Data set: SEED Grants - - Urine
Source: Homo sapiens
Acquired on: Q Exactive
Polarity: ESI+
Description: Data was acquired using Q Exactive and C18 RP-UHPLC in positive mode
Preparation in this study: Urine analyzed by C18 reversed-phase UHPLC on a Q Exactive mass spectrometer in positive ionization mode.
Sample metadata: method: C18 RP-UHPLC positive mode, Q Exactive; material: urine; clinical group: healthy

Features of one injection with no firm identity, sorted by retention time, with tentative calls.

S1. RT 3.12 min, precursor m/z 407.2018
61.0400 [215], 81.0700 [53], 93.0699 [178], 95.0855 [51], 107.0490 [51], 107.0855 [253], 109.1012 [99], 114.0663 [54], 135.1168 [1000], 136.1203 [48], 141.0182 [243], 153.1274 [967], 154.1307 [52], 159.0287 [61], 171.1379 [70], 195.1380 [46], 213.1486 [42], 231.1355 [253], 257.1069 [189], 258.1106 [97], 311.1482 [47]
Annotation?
Best ion formula, uncertain: C16H28N6NaO5+. The call may need more than this one scan.
Peak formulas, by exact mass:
- 81.0700 C6H9+
- 93.0699 C7H9+
- 95.0855 C7H11+
- 107.0490 C7H7O+
- 107.0855 C8H11+
- 109.1012 C8H13+
- 114.0663 C4H8N3O+
- 135.1168 C10H15+
- 141.0182 C6H5O4+
- 153.1274 C10H17O+
- 159.0287 C6H7O5+
- 171.1379 C10H19O2+
- 195.1380 C12H19O2+
- 213.1486 C12H21O3+
- 258.1106 C13H17NNaO3+

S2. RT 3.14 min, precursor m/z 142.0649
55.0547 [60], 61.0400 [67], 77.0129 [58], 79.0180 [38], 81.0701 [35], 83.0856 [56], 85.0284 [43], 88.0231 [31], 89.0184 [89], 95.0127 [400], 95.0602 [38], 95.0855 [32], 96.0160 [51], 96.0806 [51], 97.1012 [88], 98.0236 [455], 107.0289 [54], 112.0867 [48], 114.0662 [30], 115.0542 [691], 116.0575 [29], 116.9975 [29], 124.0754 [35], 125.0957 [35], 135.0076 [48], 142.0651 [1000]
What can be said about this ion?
Composition C10H8N+; not identified further. May be an in-source fragment.

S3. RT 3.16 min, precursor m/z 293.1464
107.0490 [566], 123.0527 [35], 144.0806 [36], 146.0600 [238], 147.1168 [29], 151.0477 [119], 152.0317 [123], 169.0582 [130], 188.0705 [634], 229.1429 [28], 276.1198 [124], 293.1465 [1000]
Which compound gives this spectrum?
Best ion formula, uncertain: C13H22N2NaO4+. Class: Carboxylic acids and derivatives.
Peak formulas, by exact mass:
- 107.0490 C7H7O+
- 123.0527 C4H8N2NaO+
- 144.0806 C10H10N+
- 146.0600 C9H8NO+
- 147.1168 C11H15+
- 151.0477 C5H8N2NaO2+
- 152.0317 C5H7NNaO3+
- 169.0582 C5H10N2NaO3+
- 188.0705 C11H10NO2+
- 229.1429 C12H21O4+ (CHN2Na lost)
- 276.1198 C13H19NNaO4+ (NH3 lost)
- 293.1465 C13H22N2NaO4+ precursor

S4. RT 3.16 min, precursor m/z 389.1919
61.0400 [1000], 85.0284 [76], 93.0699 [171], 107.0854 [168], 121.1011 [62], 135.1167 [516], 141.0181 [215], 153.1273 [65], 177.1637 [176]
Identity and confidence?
By mass alone: 153.1273 C10H17O+, 135.1167 C10H15+, 121.1011 C9H13+, 107.0854 C8H11+, 93.0699 C7H9+, 85.0284 C4H5O2+. Ranked ion formulas (unconfirmed): C17H29N2O8+ 0.26.

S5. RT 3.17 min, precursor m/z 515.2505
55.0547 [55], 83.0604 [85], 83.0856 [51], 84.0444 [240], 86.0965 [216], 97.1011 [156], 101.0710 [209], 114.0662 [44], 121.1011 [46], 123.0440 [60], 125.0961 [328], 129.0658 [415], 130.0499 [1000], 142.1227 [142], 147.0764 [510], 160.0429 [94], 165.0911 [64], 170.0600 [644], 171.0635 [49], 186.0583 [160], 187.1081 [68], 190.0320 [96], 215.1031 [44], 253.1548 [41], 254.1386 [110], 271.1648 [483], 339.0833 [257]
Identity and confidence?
Likely formula C26H34N4O7 ([M+H]+, ion C26H35N4O7+). Class: Carboxylic acids and derivatives.
Peak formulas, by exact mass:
- 55.0547 C4H7+
- 83.0604 C4H7N2+
- 83.0856 C6H11+
- 84.0444 C4H6NO+
- 86.0965 C5H12N+
- 97.1011 C7H13+
- 101.0710 C4H9N2O+
- 114.0662 C4H8N3O+
- 121.1011 C9H13+
- 123.0440 C7H7O2+
- 125.0961 C8H13O+
- 129.0658 C5H9N2O2+
- 130.0499 C5H8NO3+
- 142.1227 C8H16NO+
- 147.0764 C5H11N2O3+
- 165.0911 C10H13O2+
- 170.0600 C11H8NO+
- 187.1081 C8H15N2O3+
- 215.1031 C9H15N2O4+
- 253.1548 C13H21N2O3+
- 254.1386 C13H20NO4+
- 271.1648 C13H23N2O4+

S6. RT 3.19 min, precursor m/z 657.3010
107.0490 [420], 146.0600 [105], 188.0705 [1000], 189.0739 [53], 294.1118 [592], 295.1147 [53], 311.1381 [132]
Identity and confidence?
By mass alone: 107.0490 C7H7O+. Ranked ion formulas (unconfirmed): C34H45N2O11+ 0.20.

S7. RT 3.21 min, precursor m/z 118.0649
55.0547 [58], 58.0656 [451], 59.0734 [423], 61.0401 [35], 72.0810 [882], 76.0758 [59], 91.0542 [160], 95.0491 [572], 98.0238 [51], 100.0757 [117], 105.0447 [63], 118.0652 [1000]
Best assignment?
Best ion formula, uncertain: C8H8N+.

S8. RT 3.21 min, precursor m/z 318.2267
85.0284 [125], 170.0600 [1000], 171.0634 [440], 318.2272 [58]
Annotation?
Best ion formula, uncertain: C16H32NO5+.

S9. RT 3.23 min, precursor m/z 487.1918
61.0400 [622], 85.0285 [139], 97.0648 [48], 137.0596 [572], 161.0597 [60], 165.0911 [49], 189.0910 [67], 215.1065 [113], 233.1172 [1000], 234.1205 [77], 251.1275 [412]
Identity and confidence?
Ranked ion formulas (unconfirmed): C21H31N2O11+ 0.57. If C21H31N2O11+: assigned ions: 251.1275 C14H19O4+, 233.1172 C14H17O3+, 215.1065 C14H15O2+, 189.0910 C12H13O2+, 165.0911 C10H13O2+, 161.0597 C10H9O2+, 137.0596 C8H9O2+, 97.0648 C6H9O+, 85.0285 C4H5O2+.

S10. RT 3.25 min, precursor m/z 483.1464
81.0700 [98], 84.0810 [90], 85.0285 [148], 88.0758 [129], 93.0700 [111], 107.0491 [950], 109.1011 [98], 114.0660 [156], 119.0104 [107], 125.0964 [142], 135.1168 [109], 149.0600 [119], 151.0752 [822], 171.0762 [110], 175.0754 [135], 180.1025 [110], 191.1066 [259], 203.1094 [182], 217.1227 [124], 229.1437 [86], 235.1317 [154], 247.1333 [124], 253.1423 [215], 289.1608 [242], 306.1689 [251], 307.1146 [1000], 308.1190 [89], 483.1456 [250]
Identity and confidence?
Composition C20H28NaO12+; not identified further. This scan alone may not settle the call.
Peak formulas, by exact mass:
- 81.0700 C6H9+
- 85.0285 C4H5O2+
- 93.0700 C7H9+
- 107.0491 C7H7O+
- 109.1011 C8H13+
- 119.0104 C5H4NaO2+
- 125.0964 C8H13O+
- 135.1168 C10H15+
- 149.0600 C9H9O2+
- 151.0752 C9H11O2+
- 175.0754 C11H11O2+
- 191.1066 C12H15O2+
- 217.1227 C14H17O2+
- 229.1437 C12H21O4+
- 247.1333 C15H19O3+
- 253.1423 C14H21O4+
- 307.1146 C14H20NaO6+
- 483.1456 C20H28NaO12+ precursor

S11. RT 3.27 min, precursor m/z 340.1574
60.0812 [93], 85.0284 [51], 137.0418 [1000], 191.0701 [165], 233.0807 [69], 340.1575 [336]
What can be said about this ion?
Likely formula C17H26NO4S ([M]+, ion C17H26NO4S+).
Candidates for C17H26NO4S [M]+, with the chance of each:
- CSC(CC(=O)OC(CC(=O)O)C[N+](C)(C)C)c1ccccc1 (in silico) (0.16)
- none of these (0.84)
Peak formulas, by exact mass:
- 60.0812 C3H10N+
- 85.0284 C4H5O2+
- 137.0418 C8H9S+
- 191.0701 C11H11O3+
- 233.0807 C13H13O4+
- 340.1575 C17H26NO4S+ precursor

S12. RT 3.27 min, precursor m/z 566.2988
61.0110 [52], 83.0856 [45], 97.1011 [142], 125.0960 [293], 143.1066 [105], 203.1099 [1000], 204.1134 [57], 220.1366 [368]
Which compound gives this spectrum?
By mass alone: 143.1066 C8H15O2+, 125.0960 C8H13O+, 97.1011 C7H13+.

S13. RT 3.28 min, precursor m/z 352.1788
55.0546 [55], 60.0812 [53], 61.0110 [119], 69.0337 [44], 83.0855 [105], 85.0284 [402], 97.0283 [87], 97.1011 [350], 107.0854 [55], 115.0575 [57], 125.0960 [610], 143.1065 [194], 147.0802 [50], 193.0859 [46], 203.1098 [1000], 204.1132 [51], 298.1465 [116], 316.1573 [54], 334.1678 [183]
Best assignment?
Mass differences fit H2O to 334.1678, 3 H2O to 298.1465. Ranked ion formulas (unconfirmed): C15H30NO6S+ 0.86. The first would be C15H29NO6S as [M+H]+. If C15H30NO6S+: peaks explained: 334.1678 C15H28NO5S+, 316.1573 C15H26NO4S+, 298.1465 C15H24NO3S+, 203.1098 C10H19O2S+, 193.0859 C11H13O3+, 147.0802 C10H11O+, 143.1065 C8H15O2+, 125.0960 C8H13O+, 115.0575 C6H11S+, 107.0854 C8H11+, 97.1011 C7H13+, 97.0283 C5H5O2+, 85.0284 C4H5O2+, 83.0855 C6H11+, 69.0337 C4H5O+, 61.0110 C2H5S+, 60.0812 C3H10N+, 55.0546 C4H7+.

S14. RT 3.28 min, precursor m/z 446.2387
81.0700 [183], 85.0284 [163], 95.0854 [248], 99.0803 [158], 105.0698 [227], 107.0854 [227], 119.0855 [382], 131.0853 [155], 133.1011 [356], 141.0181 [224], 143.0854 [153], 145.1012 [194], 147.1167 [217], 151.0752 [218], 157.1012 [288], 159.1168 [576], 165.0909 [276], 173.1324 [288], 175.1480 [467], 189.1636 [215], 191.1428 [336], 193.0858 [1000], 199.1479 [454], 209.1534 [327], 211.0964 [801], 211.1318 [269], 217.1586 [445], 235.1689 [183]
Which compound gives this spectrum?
Best ion formula, uncertain: C21H36NO9+.
Peak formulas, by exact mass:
- 81.0700 C6H9+
- 85.0284 C4H5O2+
- 95.0854 C7H11+
- 99.0803 C6H11O+
- 105.0698 C8H9+
- 107.0854 C8H11+
- 119.0855 C9H11+
- 131.0853 C10H11+
- 133.1011 C10H13+
- 141.0181 C6H5O4+
- 143.0854 C11H11+
- 145.1012 C11H13+
- 147.1167 C11H15+
- 151.0752 C9H11O2+
- 157.1012 C12H13+
- 159.1168 C12H15+
- 165.0909 C10H13O2+
- 173.1324 C13H17+
- 175.1480 C13H19+
- 189.1636 C14H21+
- 191.1428 C13H19O+
- 193.0858 C11H13O3+
- 199.1479 C15H19+
- 209.1534 C13H21O2+
- 211.0964 C11H15O4+
- 217.1586 C15H21O+
- 235.1689 C15H23O2+

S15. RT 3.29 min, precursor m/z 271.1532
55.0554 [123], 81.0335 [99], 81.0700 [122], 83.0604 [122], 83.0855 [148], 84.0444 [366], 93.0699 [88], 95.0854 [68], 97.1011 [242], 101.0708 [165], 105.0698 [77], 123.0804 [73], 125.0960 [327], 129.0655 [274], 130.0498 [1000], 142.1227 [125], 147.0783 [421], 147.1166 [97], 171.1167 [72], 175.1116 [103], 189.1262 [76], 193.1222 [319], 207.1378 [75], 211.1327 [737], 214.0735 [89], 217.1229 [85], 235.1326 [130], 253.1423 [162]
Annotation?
Composition C14H23O5+; not identified further. This ion alone may not settle the call.
